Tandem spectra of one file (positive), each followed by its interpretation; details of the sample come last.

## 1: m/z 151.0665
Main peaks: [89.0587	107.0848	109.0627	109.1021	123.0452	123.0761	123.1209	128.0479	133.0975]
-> Small ions: 89.0587 C4H9O2+. RT 3.9 min.

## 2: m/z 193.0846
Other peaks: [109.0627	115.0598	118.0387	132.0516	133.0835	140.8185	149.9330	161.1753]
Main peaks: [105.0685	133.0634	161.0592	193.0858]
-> Best ion formula, uncertain: C11H13O3+. This scan alone may not settle the call. Confidence 0.88. RT 2.0 min.
Peak formulas, by exact mass: 105.0685 = C8H9+ (loss of C3H4O3) | 133.0634 = C9H9O+ (loss of C2H4O2) | 161.0592 = C10H9O2+ (loss of CH4O) | 193.0858 = C11H13O3+ precursor

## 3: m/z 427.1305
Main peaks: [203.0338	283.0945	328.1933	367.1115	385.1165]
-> Losses from the precursor: C2H2O to 385.1165, C2H4O2 to 367.1115. RT 2.2 min.

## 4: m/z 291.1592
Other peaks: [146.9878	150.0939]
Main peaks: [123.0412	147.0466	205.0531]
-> Best ion formula, uncertain: C17H23O4+. This scan alone may not settle the call. Some main peaks are unassigned, so the spectrum may be mixed. RT 5.2 min.

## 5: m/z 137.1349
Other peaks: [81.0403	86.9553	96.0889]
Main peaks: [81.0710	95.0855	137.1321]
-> Losses from the precursor: C4H8 to 81.0710. Small ions: 81.0710 C6H9+. RT 4.4 min.

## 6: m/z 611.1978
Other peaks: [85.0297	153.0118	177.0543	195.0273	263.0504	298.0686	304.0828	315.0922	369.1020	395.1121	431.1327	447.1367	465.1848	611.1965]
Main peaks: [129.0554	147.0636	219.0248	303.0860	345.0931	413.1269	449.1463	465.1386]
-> Tentatively Hesperidin, COc1ccc(C2CC(=O)c3c(O)cc(OC4OC(COC5OC(C)C(O)C(O)C5O)C(O)C(O)C4O)cc3O2)cc1O or a related isomer (C28H34O15, [M+H]+). Confidence 0.66. RT 3.0 min.
Candidates for C28H34O15 [M+H]+, with the chance of each: Hesperidin, COc1ccc(C2CC(=O)c3c(O)cc(OC4OC(COC5OC(C)C(O)C(O)C5O)C(O)C(O)C4O)cc3O2)cc1O, p=66% | Clematin, COc1cc(C2CC(=O)c3c(O)cc(OC4OC(COC5OC(C)C(O)C(O)C5O)C(O)C(O)C4O)cc3O2)ccc1O, p=4% | Neohesperidin, COc1ccc(C2CC(=O)c3c(O)cc(OC4OC(CO)C(O)C(O)C4OC4OC(C)C(O)C(O)C4O)cc3O2)cc1O, p=4% | COc1ccc(C=CC(=O)c2c(O)cc(OC3OC(CO)C(O)C(O)C3OC3OC(C)C(O)C(O)C3O)cc2O)cc1O, p=3% | other, p=23%
Peak formulas, by exact mass: 129.0554 = C6H9O3+ | 147.0636 = C6H11O4+ | 177.0543 = C10H9O3+ | 303.0860 = C16H15O6+ | 345.0931 = C18H17O7+ | 413.1269 = C15H25O13+ (loss of C13H10O2) | 431.1327 = C22H23O9+ (loss of C6H12O6) | 465.1386 = C22H25O11+ (loss of C6H10O4) | 611.1965 = C28H35O15+ precursor

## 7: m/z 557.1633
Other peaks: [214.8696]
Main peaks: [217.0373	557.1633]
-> Best ion formula, uncertain: C23H20F3N10O4+. This scan alone may not settle the call. Confidence 0.70. RT 2.9 min.
Candidates for C23H19F3N10O4 [M+H]+, with the chance of each: Cc1noc(Cn2c(=O)c3c(ncn3C(C)C(=O)Nc3cccc(-c4cnc(C(F)(F)F)nc4)n3)n(C)c2=O)n1, p=27% | other, p=73%

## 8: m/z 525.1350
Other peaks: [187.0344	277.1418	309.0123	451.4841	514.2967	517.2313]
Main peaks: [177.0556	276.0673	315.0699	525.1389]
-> Ranked ion formulas (unconfirmed): C22H25N2O13+, score 0.22. RT 3.4 min.

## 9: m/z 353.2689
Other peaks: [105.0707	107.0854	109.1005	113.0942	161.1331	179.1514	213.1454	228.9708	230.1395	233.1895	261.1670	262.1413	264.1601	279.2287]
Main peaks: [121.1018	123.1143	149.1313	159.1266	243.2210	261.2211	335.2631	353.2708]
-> Likely formula C21H36O4 ([M+H]+, ion C21H37O4+). Confidence 0.82. RT 5.2 min.
Peak formulas, by exact mass: 105.0707 = C8H9+ | 107.0854 = C8H11+ | 109.1005 = C8H13+ | 121.1018 = C9H13+ | 149.1313 = C11H17+ | 161.1331 = C12H17+ (loss of C9H20O4) | 233.1895 = C16H25O+ (loss of C5H12O3) | 261.2211 = C18H29O+ (loss of C3H8O3) | 279.2287 = C18H31O2+ (loss of C3H6O2) | 353.2708 = C21H37O4+ precursor

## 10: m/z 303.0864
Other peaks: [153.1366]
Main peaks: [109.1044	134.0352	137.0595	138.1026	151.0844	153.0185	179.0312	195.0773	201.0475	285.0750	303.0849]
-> Best ion formula, uncertain: C16H15O6+. Possibly formed in the source. Confidence 0.71. RT 3.0 min.
Peak formulas, by exact mass: 137.0595 = C8H9O2+ (loss of C8H6O4) | 153.0185 = C7H5O4+ (loss of C9H10O2) | 285.0750 = C16H13O5+ (loss of H2O) | 303.0849 = C16H15O6+ precursor

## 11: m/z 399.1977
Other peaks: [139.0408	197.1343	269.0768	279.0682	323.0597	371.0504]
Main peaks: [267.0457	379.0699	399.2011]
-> Best ion formula, uncertain: C18H32NaO8+. This scan alone may not settle the call. RT 3.5 min.

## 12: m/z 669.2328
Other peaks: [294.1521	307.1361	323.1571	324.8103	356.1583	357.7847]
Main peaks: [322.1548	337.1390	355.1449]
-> Ranked ion formulas (unconfirmed): C26H41N2O18+, score 0.09. RT 4.3 min.

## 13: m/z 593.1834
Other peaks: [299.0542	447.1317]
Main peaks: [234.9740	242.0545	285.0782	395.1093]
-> Tentatively Acacetin-7-O-rutinoside, COc1ccc(-c2cc(=O)c3c(O)cc(OC4OC(COC5OC(C)C(O)C(O)C5O)C(O)C(O)C4O)cc3o2)cc1 or a related isomer (C28H32O14, [M+H]+). Class: Flavonoids. Confidence 0.58. RT 3.5 min.
Candidates for C28H32O14 [M+H]+, with the chance of each: Acacetin-7-O-rutinoside, COc1ccc(-c2cc(=O)c3c(O)cc(OC4OC(COC5OC(C)C(O)C(O)C5O)C(O)C(O)C4O)cc3o2)cc1, p=17% | COc1cc(O)c2c(=O)cc(-c3ccc(OC4OC(COC5OC(C)C(O)C(O)C5O)C(O)C(O)C4O)cc3)oc2c1, p=9% | Fortunellin, COc1ccc(-c2cc(=O)c3c(O)cc(OC4OC(CO)C(O)C(O)C4OC4OC(C)C(O)C(O)C4O)cc3o2)cc1, p=8% | COc1cc(O)c2c(=O)cc(-c3ccc(OC4OC(CO)C(O)C(O)C4OC4OC(C)C(O)C(O)C4O)cc3)oc2c1, p=4% | other, p=62%
Peak formulas, by exact mass: 285.0782 = C9H17O10+ | 299.0542 = C16H11O6+ | 395.1093 = C22H19O7+ (loss of C6H14O7)

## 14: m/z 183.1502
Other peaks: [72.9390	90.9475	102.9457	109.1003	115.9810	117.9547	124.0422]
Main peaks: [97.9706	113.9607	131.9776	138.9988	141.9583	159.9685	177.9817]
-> Likely inorganic or metal-containing ion. Confidence 0.80. RT 1.3 min.

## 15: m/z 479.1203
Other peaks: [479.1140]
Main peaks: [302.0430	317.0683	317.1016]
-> Composition C22H23O12+; not identified further. RT 2.8 min.

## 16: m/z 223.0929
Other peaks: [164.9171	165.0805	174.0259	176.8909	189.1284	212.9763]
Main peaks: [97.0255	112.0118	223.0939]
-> Best ion formula, uncertain: C10H16NaO4+. This scan alone may not settle the call. RT 2.9 min.

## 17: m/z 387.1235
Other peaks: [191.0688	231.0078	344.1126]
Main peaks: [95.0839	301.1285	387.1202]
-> Ranked ion formulas (unconfirmed): C16H23N2O7S+, score 0.09. RT 2.2 min.

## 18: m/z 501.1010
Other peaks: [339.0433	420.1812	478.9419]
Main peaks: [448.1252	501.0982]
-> Composition C22H22NaO12+; not identified further. Another ion of the same compound would help confirm this. RT 2.9 min.

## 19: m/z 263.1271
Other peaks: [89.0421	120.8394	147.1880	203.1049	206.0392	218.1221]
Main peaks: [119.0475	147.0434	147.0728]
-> Likely formula C15H18O4 ([M+H]+, ion C15H19O4+). Confidence 0.73. RT 4.4 min.
Candidates for C15H18O4 [M+H]+, with the chance of each: [2-[(E)-3-ethoxy-3-oxoprop-1-enyl]phenyl] butanoate, CCCC(=O)Oc1ccccc1C=CC(=O)OCC, p=30% | CCOC(=O)C=Cc1ccccc1OC(=O)C(C)C, p=7% | 3-(4-hexanoyloxyphenyl)prop-2-enoic acid, CCCCCC(=O)Oc1ccc(C=CC(=O)O)cc1, p=4% | other, p=59%
Peak formulas, by exact mass: 119.0475 = C8H7O+ (loss of C7H12O3) | 147.0434 = C9H7O2+ (loss of C6H12O2) | 203.1049 = C13H15O2+ (loss of C2H4O2)

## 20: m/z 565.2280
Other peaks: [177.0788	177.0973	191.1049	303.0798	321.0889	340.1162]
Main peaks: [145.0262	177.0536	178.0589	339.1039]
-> Best ion formula, uncertain: C28H37O12+. Confidence 0.52. RT 3.4 min.
Candidates for C28H36O12 [M+H]+, with the chance of each: COc1cc(C=CC(=O)OCC2OC(OCCC=CCC3C(=O)CCC3CC(=O)O)C(O)C(O)C2O)ccc1O, p=12% | other, p=88%
Peak formulas, by exact mass: 177.0536 = C10H9O3+ | 191.1049 = C12H15O2+ | 339.1039 = C16H19O8+

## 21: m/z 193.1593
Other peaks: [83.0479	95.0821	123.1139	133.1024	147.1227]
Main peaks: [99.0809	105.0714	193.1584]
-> Best ion formula, uncertain: C13H21O+. RT 2.7 min.

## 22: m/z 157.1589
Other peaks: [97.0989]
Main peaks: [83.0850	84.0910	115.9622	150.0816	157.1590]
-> Likely formula C10H20O ([M+H]+, ion C10H21O+). Confidence 0.80. RT 5.0 min.
Candidates for C10H20O [M+H]+, with the chance of each: Menthol(-), CC1CCC(C(C)C)C(O)C1, p=48% | Carvomenthol, CC(C)C1CCC(C)C(O)C1, p=7% | other, p=45%
Peak formulas, by exact mass: 83.0850 = C6H11+ (loss of C4H10O) | 157.1590 = C10H21O+ precursor

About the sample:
Species: Rosmarinus officinalis
MS platform: Maxis II qTOF
Study design: 3D molecular cartography of a rosemary plant, mapping metabolite distribution across plant zones and organs (leaf, stem, flower). Samples were taken from numbered zones of one plant, with solvent blanks included.
Run details: setting: plant zone 2; material: leaf; method: Maxis II qTOF
Title: Rosmarinus officinalis - Rosemary plant - 3D molecular cartography
Tags: Rosmary, 3d molecular cartography
